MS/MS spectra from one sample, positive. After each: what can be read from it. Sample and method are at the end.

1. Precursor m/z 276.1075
Abundant, above 25% of base peak: m/z 138.055 [C7H8NO2+], 144.065 [C6H10NO3+]
Less abundant, 5-25%: m/z 84.045 [C4H6NO+], 96.045 [C5H6NO+], 98.060 [C5H8NO+], 126.055 [C6H8NO2+], 168.065 [C8H10NO3+]
Low abundance, below 5%: m/z 81.034, 97.029, 109.029, 127.039, 186.076 [C8H12NO4+ (loss of C3H6O3)], 217.058, 217.084
Which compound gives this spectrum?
Likely N-Acetylmuramic Acid, CC(=O)NC1C(O)OC(CO)C(O)C1OC(C)C(=O)O (C11H19NO8, [M+H-H2O]+). Likely class: Organooxygen compounds. Elutes at 99 s.
Ranked candidates: N-Acetylmuramic Acid, CC(=O)NC1C(O)OC(CO)C(O)C1OC(C)C(=O)O as [M+H-H2O]+, p=0.77 | CC(O)=NC1C2OCC(O2)C(O)C1OC(C)C(=O)O as [M+H]+, p=0.13 | not listed, p=0.10

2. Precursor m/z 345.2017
Abundant, above 25% of base peak: m/z 82.066 [C5H8N+], 183.149 [C10H19N2O+]
Less abundant, 5-25%: m/z 69.034 [C4H5O+], 72.081 [C4H10N+], 81.034 [C5H5O+], 85.029 [C4H5O2+], 97.028 [C5H5O2+], 108.081 [C7H10N+], 122.097 [C8H12N+], 127.038 [C6H7O3+], 165.138 [C10H17N2+], 225.160 [C12H21N2O2+], 345.203 [C16H29N2O6+ precursor]
Low abundance, below 5%: m/z 109.028 [C6H5O2+], 124.076 [C7H10NO+], 145.049 [C6H9O4+], 224.258, 309.181
What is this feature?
Likely formula C16H28N2O6 ([M+H]+, ion C16H29N2O6+). Elutes at 82 s.

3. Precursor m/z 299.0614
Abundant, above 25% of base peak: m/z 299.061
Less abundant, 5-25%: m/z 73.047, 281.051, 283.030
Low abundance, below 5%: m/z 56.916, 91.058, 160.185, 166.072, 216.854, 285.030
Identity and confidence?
Likely metal adduct ion. Elutes at 82 s.

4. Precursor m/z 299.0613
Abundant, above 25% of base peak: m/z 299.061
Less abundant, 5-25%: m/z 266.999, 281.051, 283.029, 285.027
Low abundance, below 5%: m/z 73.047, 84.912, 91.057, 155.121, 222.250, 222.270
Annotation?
Likely metal adduct ion. Elutes at 102 s.

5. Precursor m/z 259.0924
Abundant, above 25% of base peak: m/z 84.045 [C4H6NO+], 130.050 [C5H8NO3+]
Less abundant, 5-25%: m/z 102.055 [C4H8NO2+], 148.061 [C5H10NO4+], 149.013
Low abundance, below 5%: m/z 131.002, 167.022, 167.081, 184.989, 195.077, 213.087, 223.049, 241.082
Annotation?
Tentatively Glu-glu, NC(CCC(=O)O)C(=O)NC(CCC(=O)O)C(=O)O or a related isomer (C10H16N2O7, [M+H-H2O]+). Likely class: Carboxylic acids and derivatives. Elutes at 91 s.
Ranked candidates: Glu-glu, NC(CCC(=O)O)C(=O)NC(CCC(=O)O)C(=O)O as [M+H-H2O]+, p=0.53 | PyroGlu-Glu, O=C(O)CCC(NC(=O)C1CCC(=O)N1)C(=O)O as [M+H]+, p=0.17 | .gamma.-Glutamyl-L-glutamic Acid, NC(CCC(=O)NC(CCC(=O)O)C(=O)O)C(=O)O as [M+H-H2O]+, p=0.08 | not listed, p=0.22

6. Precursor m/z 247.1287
Abundant, above 25% of base peak: m/z 72.081 [C4H10N+ valine immonium], 84.045 [C4H6NO+], 118.086 [C5H12NO2+ from *NC(C(=O)O)C(C)C], 184.097 [C9H14NO3+ (loss of CH5NO2)]
Less abundant, 5-25%: m/z 130.050 [C5H8NO3+ from *C(=O)CCC(N)C(=O)O], 156.102 [C8H14NO2+ (loss of C2H5NO3)], 230.102 [C10H16NO5+ (loss of NH3)]
Low abundance, below 5%: m/z 55.055, 102.055, 247.129 [C10H19N2O5+ precursor]
Annotation?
Likely gamma-glutamylvaline, CC(C)C(NC(=O)CCC(N)C(=O)O)C(=O)O (C10H18N2O5, [M+H]+). Likely class: Carboxylic acids and derivatives. Elutes at 93 s.
Ranked candidates for C10H18N2O5 [M+H]+: gamma-glutamylvaline, CC(C)C(NC(=O)CCC(N)C(=O)O)C(=O)O, p=0.71 | 2-amino-5-[[(1S)-1-carboxybutyl]amino]-5-oxopentanoic acid, CCCC(NC(=O)CCC(N)C(=O)O)C(=O)O, p=0.04 | not listed, p=0.25

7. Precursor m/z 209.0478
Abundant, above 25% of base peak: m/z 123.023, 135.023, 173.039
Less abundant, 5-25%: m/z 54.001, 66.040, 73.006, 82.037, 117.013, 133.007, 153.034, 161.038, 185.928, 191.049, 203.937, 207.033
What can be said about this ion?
Probably not a sample metabolite as such: calcium adduct ion, CaC9H13O3+. Elutes at 101 s.

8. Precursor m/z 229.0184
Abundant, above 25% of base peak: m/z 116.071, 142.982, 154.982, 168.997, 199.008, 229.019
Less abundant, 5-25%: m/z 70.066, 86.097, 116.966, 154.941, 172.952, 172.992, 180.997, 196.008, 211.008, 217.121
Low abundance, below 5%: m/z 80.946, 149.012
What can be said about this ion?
Neutral losses: H2O to 211.008, CH2O to 199.008, C2H4O2 to 168.997. No formula scored well. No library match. Elutes at 104 s.

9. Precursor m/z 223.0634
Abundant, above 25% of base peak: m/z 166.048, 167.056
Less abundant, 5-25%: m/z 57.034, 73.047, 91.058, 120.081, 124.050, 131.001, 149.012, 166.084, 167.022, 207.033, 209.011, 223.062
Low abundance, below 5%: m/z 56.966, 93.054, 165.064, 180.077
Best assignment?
Fragments with one fitting formula: 124.050 C5H6N3O+, 120.081 C8H10N+. No formula scored well. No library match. Elutes at 104 s.

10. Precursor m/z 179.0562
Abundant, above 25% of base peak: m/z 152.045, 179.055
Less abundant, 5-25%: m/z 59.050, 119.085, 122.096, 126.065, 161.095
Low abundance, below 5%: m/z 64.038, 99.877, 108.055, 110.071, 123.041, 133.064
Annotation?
Likely formula C7H6N4O2 ([M+H]+, ion C7H7N4O2+). Elutes at 97 s.

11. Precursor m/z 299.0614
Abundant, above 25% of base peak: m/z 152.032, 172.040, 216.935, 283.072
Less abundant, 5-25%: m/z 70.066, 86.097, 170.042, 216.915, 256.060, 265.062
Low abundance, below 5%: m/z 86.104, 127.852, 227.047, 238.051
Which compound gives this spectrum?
Fragments with one fitting formula: 86.097 C5H12N+, 70.066 C4H8N+. No formula scored well. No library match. Elutes at 86 s.

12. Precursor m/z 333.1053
Abundant, above 25% of base peak: m/z 152.032 [C5H7NNaO3+], 204.063 [C9H11NNaO3+], 315.094, 333.104 [C14H18N2NaO6+ precursor]
Less abundant, 5-25%: m/z 158.059 [C8H9NNaO+], 170.042 [C5H9NNaO4+], 216.839, 288.083, 297.085
Low abundance, below 5%: m/z 96.917, 148.099, 153.016 [C5H6NaO4+], 217.932, 303.315
What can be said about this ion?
Tentatively Glutamyltyrosine, NC(CCC(=O)NC(Cc1ccc(O)cc1)C(=O)O)C(=O)O or a related isomer (C14H18N2O6, [M+Na]+). Likely class: Carboxylic acids and derivatives. Elutes at 98 s.
Ranked candidates for C14H18N2O6 [M+Na]+: Glutamyltyrosine, NC(CCC(=O)NC(Cc1ccc(O)cc1)C(=O)O)C(=O)O, p=0.13 | NC(CCC(=O)OC(=O)C(N)Cc1ccc(O)cc1)C(=O)O, p=0.06 | not listed, p=0.81

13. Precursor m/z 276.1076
Abundant, above 25% of base peak: m/z 138.055 [C7H8NO2+]
Less abundant, 5-25%: m/z 70.065 [C4H8N+], 84.045 [C4H6NO+], 96.045 [C5H6NO+], 98.060 [C5H8NO+], 109.029 [C6H5O2+], 126.055 [C6H8NO2+], 144.065 [C6H10NO3+], 168.065 [C8H10NO3+]
Low abundance, below 5%: m/z 60.045, 97.028, 101.024, 130.050, 186.076 [C8H12NO4+ (loss of C3H6O3)], 190.872, 212.054
What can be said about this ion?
Likely N-Acetylmuramic Acid, CC(=O)NC1C(O)OC(CO)C(O)C1OC(C)C(=O)O (C11H19NO8, [M+H-H2O]+). Likely class: Organooxygen compounds. Elutes at 105 s.
Ranked candidates: N-Acetylmuramic Acid, CC(=O)NC1C(O)OC(CO)C(O)C1OC(C)C(=O)O as [M+H-H2O]+, p=0.77 | CC(O)=NC1C2OCC(O2)C(O)C1OC(C)C(=O)O as [M+H]+, p=0.13 | not listed, p=0.10

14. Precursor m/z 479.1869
Abundant, above 25% of base peak: m/z 138.055 [C7H8NO2+], 168.065 [C8H10NO3+]
Less abundant, 5-25%: m/z 84.045 [C4H6NO+], 98.061 [C5H8NO+], 126.055 [C6H8NO2+], 144.066 [C6H10NO3+], 186.076 [C8H12NO4+], 204.087 [C8H14NO5+]
Low abundance, below 5%: m/z 96.045, 109.029, 127.039, 131.010, 134.132, 154.951, 393.697, 421.112
What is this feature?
Likely (NAG)(NAM)-None, CC(=O)NC1C(OC2C(CO)OC(O)C(NC(C)=O)C2OC(C)C(=O)O)OC(CO)C(O)C1O or a close isomer (C19H32N2O13, [M+H-H2O]+). Likely class: Organooxygen compounds. Elutes at 95 s.
Ranked candidates: (NAG)(NAM)-None, CC(=O)NC1C(OC2C(CO)OC(O)C(NC(C)=O)C2OC(C)C(=O)O)OC(CO)C(O)C1O as [M+H-H2O]+, p=0.48 | (NAG)(anNAM)-None, CC(=O)NC1C(OC2C3COC(O3)C(NC(C)=O)C2OC(C)C(=O)O)OC(CO)C(O)C1O as [M+H]+, p=0.07 | beta-MurNAc-(1->4)-GlcpNAc, CC(=O)NC1C(O)OC(CO)C(OC2OC(CO)C(O)C(OC(C)C(=O)O)C2NC(C)=O)C1O as [M+H-H2O]+, p=0.07 | CC(=O)NC1C(OC(=O)C(C)OC2C(O)C(CO)OC(O)C2NC(C)=O)OC(CO)C(O)C1O as [M+H-H2O]+, p=0.03 | not listed, p=0.35

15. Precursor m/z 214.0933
Abundant, above 25% of base peak: m/z 154.072 [C5H8N5O+ (loss of C2H4O2)], 214.092 [C7H12N5O3+ precursor]
Less abundant, 5-25%: m/z 90.055 [C3H8NO2+], 125.046 [C4H5N4O+ (loss of C3H7NO2)], 126.077, 141.065, 182.067 [C6H8N5O2+ (loss of CH4O)], 187.917, 188.925, 205.928
Low abundance, below 5%: m/z 62.907, 68.076, 85.085, 157.161, 160.947, 173.866, 178.909, 198.081
Which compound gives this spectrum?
Likely formula C7H11N5O3 ([M+H]+, ion C7H12N5O3+). This spectrum alone may not be enough to confirm it. Elutes at 96 s.
Ranked candidates for C7H11N5O3 [M+H]+: COC(=O)CNc1nc(N)[nH]c(=O)c1N (in silico), p=0.13 | not listed, p=0.87

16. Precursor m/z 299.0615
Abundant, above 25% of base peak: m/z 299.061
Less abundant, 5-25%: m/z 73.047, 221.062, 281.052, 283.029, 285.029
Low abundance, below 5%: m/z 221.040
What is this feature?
Likely metal adduct ion. Elutes at 97 s.

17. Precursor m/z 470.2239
Abundant, above 25% of base peak: m/z 70.066 [C4H8N+], 187.108 [C8H15N2O3+]
Less abundant, 5-25%: m/z 74.060 [C3H8NO+], 217.118 [C9H17N2O4+], 224.278
Low abundance, below 5%: m/z 51.996, 56.050 [C3H6N+], 81.880, 335.170
Annotation?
Likely formula C20H31N5O8 ([M+H]+, ion C20H32N5O8+). Likely class: Polypeptides. Elutes at 102 s.
Ranked candidates for C20H31N5O8 [M+H]+: CC(NC(=O)C1CCCN1C(=O)C(NC(=O)C(C)NC(=O)C1CCC(=O)N1)C(C)O)C(=O)O (in silico), p=0.16 | not listed, p=0.84

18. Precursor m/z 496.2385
Abundant, above 25% of base peak: m/z 156.102 [C8H14NO2+], 242.138
Less abundant, 5-25%: m/z 100.076 [C5H10NO+], 124.076 [C7H10NO+], 138.092 [C8H12NO+], 186.112 [C9H16NO3+], 224.271, 260.150 [C12H22NO5+]
Low abundance, below 5%: m/z 70.066 [C4H8N+], 93.003, 113.892, 139.076 [C8H11O2+]
Annotation?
Ion formula probably C21H38NO12+. Likely class: Organooxygen compounds. Elutes at 99 s.

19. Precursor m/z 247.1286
Abundant, above 25% of base peak: m/z 72.081 [C4H10N+ valine immonium], 84.045 [C4H6NO+], 118.086 [C5H12NO2+ from *NC(C(=O)O)C(C)C], 184.097 [C9H14NO3+ (loss of CH5NO2)]
Less abundant, 5-25%: m/z 130.050 [C5H8NO3+ from *C(=O)CCC(N)C(=O)O], 156.102 [C8H14NO2+ (loss of C2H5NO3)], 230.102 [C10H16NO5+ (loss of NH3)]
Low abundance, below 5%: m/z 55.055, 86.097, 102.055, 247.129 [C10H19N2O5+ precursor]
Which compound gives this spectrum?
Likely gamma-glutamylvaline, CC(C)C(NC(=O)CCC(N)C(=O)O)C(=O)O (C10H18N2O5, [M+H]+). Likely class: Carboxylic acids and derivatives. Elutes at 99 s.
Ranked candidates for C10H18N2O5 [M+H]+: gamma-glutamylvaline, CC(C)C(NC(=O)CCC(N)C(=O)O)C(=O)O, p=0.71 | 2-amino-5-[[(1S)-1-carboxybutyl]amino]-5-oxopentanoic acid, CCCC(NC(=O)CCC(N)C(=O)O)C(=O)O, p=0.04 | not listed, p=0.25

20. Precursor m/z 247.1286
Abundant, above 25% of base peak: m/z 72.081 [C4H10N+ valine immonium], 84.045 [C4H6NO+], 118.086 [C5H12NO2+ from *NC(C(=O)O)C(C)C], 184.097 [C9H14NO3+ (loss of CH5NO2)]
Less abundant, 5-25%: m/z 130.050 [C5H8NO3+ from *C(=O)CCC(N)C(=O)O], 156.102 [C8H14NO2+ (loss of C2H5NO3)], 230.102 [C10H16NO5+ (loss of NH3)]
Low abundance, below 5%: m/z 55.055, 102.055, 247.129 [C10H19N2O5+ precursor]
Identity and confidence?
Likely gamma-glutamylvaline, CC(C)C(NC(=O)CCC(N)C(=O)O)C(=O)O (C10H18N2O5, [M+H]+). Likely class: Carboxylic acids and derivatives. Elutes at 88 s.
Ranked candidates for C10H18N2O5 [M+H]+: gamma-glutamylvaline, CC(C)C(NC(=O)CCC(N)C(=O)O)C(=O)O, p=0.71 | 2-amino-5-[[(1S)-1-carboxybutyl]amino]-5-oxopentanoic acid, CCCC(NC(=O)CCC(N)C(=O)O)C(=O)O, p=0.04 | not listed, p=0.25

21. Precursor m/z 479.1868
Abundant, above 25% of base peak: m/z 126.055 [C6H8NO2+], 138.055 [C7H8NO2+], 168.065 [C8H10NO3+]
Less abundant, 5-25%: m/z 144.066 [C6H10NO3+], 186.076 [C8H12NO4+], 204.087 [C8H14NO5+]
Low abundance, below 5%: m/z 84.045 [C4H6NO+], 96.045 [C5H6NO+], 98.060 [C5H8NO+], 127.039
Best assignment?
Likely (NAG)(NAM)-None, CC(=O)NC1C(OC2C(CO)OC(O)C(NC(C)=O)C2OC(C)C(=O)O)OC(CO)C(O)C1O or a close isomer (C19H32N2O13, [M+H-H2O]+). Likely class: Organooxygen compounds. Elutes at 84 s.
Ranked candidates: (NAG)(NAM)-None, CC(=O)NC1C(OC2C(CO)OC(O)C(NC(C)=O)C2OC(C)C(=O)O)OC(CO)C(O)C1O as [M+H-H2O]+, p=0.48 | (NAG)(anNAM)-None, CC(=O)NC1C(OC2C3COC(O3)C(NC(C)=O)C2OC(C)C(=O)O)OC(CO)C(O)C1O as [M+H]+, p=0.07 | beta-MurNAc-(1->4)-GlcpNAc, CC(=O)NC1C(O)OC(CO)C(OC2OC(CO)C(O)C(OC(C)C(=O)O)C2NC(C)=O)C1O as [M+H-H2O]+, p=0.07 | CC(=O)NC1C(OC(=O)C(C)OC2C(O)C(CO)OC(O)C2NC(C)=O)OC(CO)C(O)C1O as [M+H-H2O]+, p=0.03 | not listed, p=0.35

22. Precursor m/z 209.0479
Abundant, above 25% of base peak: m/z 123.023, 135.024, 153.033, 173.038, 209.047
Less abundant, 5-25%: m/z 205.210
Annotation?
Probably not a sample metabolite as such: calcium adduct ion, CaC9H13O3+. Elutes at 85 s.

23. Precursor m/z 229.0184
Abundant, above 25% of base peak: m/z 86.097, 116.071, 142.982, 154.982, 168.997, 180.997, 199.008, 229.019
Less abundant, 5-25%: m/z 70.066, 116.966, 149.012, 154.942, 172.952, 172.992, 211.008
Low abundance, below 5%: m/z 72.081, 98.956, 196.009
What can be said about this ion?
Neutral losses: H2O to 211.008, CH2O to 199.008, C2H4O2 to 168.997. No formula scored well. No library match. Elutes at 99 s.

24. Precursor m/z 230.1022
Abundant, above 25% of base peak: m/z 184.097 [C9H14NO3+ (loss of CH2O2)]
Less abundant, 5-25%: m/z 55.055 [C4H7+], 72.081 [C4H10N+], 130.050 [C5H8NO3+], 217.063, 230.102 [C10H16NO5+ precursor]
Low abundance, below 5%: m/z 59.050, 84.045, 85.029, 101.060, 142.050, 155.983, 200.011
What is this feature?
Likely formula C10H15NO5 ([M+H]+, ion C10H16NO5+). Likely class: Carboxylic acids and derivatives. Elutes at 90 s.
Ranked candidates for C10H15NO5 [M+H]+: CC(C)C(C(=O)O)N1C(=O)CCC1C(=O)O (in silico), p=0.16 | CC(C)C(C(=O)O)N1CC(C(=O)O)CC1=O, p=0.05 | not listed, p=0.79

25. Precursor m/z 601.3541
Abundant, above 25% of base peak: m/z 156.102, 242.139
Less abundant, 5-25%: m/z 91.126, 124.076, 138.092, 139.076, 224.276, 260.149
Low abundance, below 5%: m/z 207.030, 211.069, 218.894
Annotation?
Fragments with one fitting formula: 156.102 C8H14NO2+, 139.076 C8H11O2+, 138.092 C8H12NO+, 124.076 C7H10NO+. Formula candidates: C26H53N2O13+ 0.22. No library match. Elutes at 92 s.

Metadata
Sample origin: Synechococcus elongatus
MS platform: Q Exactive HF
Preparation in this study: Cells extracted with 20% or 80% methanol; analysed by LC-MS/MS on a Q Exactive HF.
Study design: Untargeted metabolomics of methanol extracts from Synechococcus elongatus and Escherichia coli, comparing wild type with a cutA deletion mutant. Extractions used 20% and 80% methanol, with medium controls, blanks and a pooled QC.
Run details: genotype: cutA knockout; extract: 20% methanol; strain: PCC 7942
Study: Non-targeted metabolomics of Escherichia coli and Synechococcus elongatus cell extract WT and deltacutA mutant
